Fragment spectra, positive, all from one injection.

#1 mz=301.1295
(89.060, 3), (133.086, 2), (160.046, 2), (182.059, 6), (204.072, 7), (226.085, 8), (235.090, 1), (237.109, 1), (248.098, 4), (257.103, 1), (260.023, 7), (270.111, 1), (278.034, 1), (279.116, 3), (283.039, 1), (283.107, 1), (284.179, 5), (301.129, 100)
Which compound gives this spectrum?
Reads as iron adduct ion (FeC9H26N4O2Na+). This scan alone may not settle the call. Energy setting: 10.

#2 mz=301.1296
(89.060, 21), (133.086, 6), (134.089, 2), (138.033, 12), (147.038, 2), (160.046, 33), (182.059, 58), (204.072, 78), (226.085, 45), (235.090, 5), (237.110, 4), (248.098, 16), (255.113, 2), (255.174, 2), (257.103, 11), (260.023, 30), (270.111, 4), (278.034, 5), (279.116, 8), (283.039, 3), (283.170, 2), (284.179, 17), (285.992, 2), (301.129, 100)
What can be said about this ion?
Reads as iron adduct ion (FeC9H26N4O2Na+). This scan alone may not settle the call. Energy setting: 15.

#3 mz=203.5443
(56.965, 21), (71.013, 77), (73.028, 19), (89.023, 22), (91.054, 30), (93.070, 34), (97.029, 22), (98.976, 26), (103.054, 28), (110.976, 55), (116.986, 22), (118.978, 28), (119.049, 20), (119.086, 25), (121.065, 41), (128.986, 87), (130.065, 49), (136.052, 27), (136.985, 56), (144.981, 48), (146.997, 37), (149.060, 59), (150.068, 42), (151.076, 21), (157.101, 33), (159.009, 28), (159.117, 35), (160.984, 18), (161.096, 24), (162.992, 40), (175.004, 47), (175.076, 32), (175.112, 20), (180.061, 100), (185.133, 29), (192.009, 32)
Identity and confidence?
Unknown. Energy setting: 25.

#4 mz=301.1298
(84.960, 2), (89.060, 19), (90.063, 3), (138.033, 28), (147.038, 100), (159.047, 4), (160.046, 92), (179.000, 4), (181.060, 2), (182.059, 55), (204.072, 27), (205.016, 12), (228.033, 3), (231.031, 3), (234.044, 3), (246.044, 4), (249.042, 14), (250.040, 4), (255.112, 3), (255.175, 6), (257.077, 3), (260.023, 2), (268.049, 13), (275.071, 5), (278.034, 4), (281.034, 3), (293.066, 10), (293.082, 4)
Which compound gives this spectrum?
Reads as iron adduct ion (FeC9H26N4O2Na+). This scan alone may not settle the call. Energy setting: 30.

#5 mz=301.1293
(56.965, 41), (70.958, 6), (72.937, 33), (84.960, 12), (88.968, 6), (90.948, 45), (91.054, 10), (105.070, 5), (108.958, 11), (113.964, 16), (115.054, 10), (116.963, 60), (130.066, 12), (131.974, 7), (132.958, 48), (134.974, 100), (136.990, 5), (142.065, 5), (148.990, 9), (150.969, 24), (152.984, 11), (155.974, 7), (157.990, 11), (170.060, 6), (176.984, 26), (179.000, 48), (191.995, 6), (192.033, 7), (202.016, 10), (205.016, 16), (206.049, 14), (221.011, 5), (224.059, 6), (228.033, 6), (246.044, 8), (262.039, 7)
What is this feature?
Reads as iron adduct ion (FeC9H26N4O2Na+). Energy setting: 80.

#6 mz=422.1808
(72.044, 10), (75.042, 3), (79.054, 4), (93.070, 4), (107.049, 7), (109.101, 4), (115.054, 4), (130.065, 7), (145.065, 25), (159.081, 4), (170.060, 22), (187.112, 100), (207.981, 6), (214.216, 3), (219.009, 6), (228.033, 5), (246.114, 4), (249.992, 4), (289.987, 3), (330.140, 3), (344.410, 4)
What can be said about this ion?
Ion formula probably C21H28NO8+. Another ion of the same compound would help confirm this. Energy setting: 50.
Peak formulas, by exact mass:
  246.114 = C14H16NO3+
  187.112 = C13H15O+
  170.060 = C11H8NO+
  159.081 = C11H11O+
  145.065 = C10H9O+
  130.065 = C9H8N+
  107.049 = C7H7O+
  72.044 = C3H6NO+

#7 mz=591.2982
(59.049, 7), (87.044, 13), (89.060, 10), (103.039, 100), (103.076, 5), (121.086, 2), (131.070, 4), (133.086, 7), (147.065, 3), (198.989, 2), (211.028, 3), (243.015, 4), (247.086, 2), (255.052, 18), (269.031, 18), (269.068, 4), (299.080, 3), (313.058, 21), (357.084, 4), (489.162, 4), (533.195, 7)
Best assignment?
Low-mass fragments fit 133.086 C6H13O3+, 103.039 C4H7O3+, 89.060 C4H9O2+, 87.044 C4H7O2+, 59.049 C3H7O+. Energy setting: 40.

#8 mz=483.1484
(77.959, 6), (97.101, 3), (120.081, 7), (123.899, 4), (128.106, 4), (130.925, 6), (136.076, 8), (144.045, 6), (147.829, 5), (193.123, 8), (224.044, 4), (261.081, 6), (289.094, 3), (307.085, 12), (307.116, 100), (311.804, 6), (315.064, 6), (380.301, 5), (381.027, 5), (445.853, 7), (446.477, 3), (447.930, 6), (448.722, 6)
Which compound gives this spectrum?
Ion formula probably C20H28NaO12+. This scan alone may not settle the call. Energy setting: 40.
Peak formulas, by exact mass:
  307.116 = C14H20NaO6+
  193.123 = C12H17O2+

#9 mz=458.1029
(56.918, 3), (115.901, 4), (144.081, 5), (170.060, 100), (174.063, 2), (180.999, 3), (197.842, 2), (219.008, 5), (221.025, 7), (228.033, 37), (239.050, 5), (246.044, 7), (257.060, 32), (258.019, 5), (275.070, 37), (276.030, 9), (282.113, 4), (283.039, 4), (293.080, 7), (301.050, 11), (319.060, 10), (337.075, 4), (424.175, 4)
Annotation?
Candidate ion formulas, none certain: C21H20N3O7S+ (87% of fragment height). Energy setting: 40.

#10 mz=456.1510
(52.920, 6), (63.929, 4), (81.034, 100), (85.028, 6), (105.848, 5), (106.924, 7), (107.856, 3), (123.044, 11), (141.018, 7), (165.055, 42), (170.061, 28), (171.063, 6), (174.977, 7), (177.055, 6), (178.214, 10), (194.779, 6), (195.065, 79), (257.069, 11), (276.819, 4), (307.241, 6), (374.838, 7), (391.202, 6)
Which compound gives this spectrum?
Ion formula C20H26NO11+; adduct and structure open. This scan alone may not settle the call. Energy setting: 40.
Peak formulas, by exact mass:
  257.069 = C14H11NO4+•
  195.065 = C10H11O4+
  177.055 = C10H9O3+
  170.061 = C11H8NO+
  165.055 = C9H9O3+
  141.018 = C6H5O4+
  123.044 = C7H7O2+
  85.028 = C4H5O2+
  81.034 = C5H5O+

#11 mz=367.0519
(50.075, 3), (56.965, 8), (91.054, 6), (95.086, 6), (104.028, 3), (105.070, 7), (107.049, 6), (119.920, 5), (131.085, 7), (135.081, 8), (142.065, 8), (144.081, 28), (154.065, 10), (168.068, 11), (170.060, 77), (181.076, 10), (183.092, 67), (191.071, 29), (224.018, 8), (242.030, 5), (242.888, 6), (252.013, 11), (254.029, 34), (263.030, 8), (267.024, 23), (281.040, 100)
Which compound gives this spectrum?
Low-mass fragments fit 144.081 C10H10N+, 142.065 C10H8N+, 135.081 C9H11O+, 131.085 C10H11+, 107.049 C7H7O+, 105.070 C8H9+, 95.086 C7H11+, 91.054 C7H7+. Energy setting: 50.

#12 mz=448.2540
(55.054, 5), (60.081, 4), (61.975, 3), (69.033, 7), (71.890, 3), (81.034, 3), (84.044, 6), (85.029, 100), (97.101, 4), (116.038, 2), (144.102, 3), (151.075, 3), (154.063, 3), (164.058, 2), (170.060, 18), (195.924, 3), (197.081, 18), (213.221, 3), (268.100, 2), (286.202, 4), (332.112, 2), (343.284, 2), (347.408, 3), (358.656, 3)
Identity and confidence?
Ion formula C21H38NO9+; adduct and structure open. This scan alone may not settle the call. Energy setting: 50.
Peak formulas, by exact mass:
  197.081 = C10H13O4+
  170.060 = C11H8NO+
  97.101 = C7H13+
  85.029 = C4H5O2+
  84.044 = C4H6NO+
  69.033 = C4H5O+
  60.081 = C3H10N+
  55.054 = C4H7+

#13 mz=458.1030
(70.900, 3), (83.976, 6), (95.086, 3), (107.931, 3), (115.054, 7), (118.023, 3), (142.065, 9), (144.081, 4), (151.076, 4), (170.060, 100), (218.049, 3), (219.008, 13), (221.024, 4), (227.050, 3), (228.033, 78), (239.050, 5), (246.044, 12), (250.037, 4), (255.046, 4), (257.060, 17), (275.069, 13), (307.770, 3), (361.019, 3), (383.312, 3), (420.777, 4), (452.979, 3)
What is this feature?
Low-mass fragments fit 142.065 C10H8N+, 115.054 C9H7+. Energy setting: 50.

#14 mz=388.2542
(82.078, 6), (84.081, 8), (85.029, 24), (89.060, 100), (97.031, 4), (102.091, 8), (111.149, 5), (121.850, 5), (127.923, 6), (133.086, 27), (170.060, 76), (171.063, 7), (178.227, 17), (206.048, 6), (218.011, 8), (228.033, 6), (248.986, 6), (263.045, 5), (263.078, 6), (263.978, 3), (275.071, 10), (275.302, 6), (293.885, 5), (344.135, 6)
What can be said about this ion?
[M+NH4]+ of C16H34O9, probably Octaethylene glycol, OCCOCCOCCOCCOCCOCCOCCOCCO. Class: Organooxygen compounds. This scan alone may not settle the call. Energy setting: 40.
Peak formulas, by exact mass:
  133.086 = C6H13O3+ from *CCOCCOCCO
  89.060 = C4H9O2+ from *CCOCCO
  85.029 = C4H5O2+
Structure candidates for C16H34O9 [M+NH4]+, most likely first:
  Octaethylene glycol, OCCOCCOCCOCCOCCOCCOCCOCCO: 0.84
  something else: 0.16

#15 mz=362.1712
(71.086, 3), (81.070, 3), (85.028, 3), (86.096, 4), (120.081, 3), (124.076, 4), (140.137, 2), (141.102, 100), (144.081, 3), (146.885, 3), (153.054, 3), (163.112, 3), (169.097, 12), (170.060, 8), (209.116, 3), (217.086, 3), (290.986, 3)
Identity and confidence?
Ion C18H24N3O5+, likely [M+H]+ of C18H23N3O5; structure open. Class: Carboxylic acids and derivatives. Energy setting: 40.
Peak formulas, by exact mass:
  170.060 = C11H8NO+
  169.097 = C8H13N2O2+
  141.102 = C7H13N2O+
  124.076 = C7H10NO+
Structure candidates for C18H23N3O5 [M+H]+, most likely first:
  CC(C)C1N=C(O)C(CC(=O)NC(Cc2ccccc2)C(=O)O)N=C1O (in silico): 0.14
  something else: 0.86

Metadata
Study organism: Homo sapiens
Study: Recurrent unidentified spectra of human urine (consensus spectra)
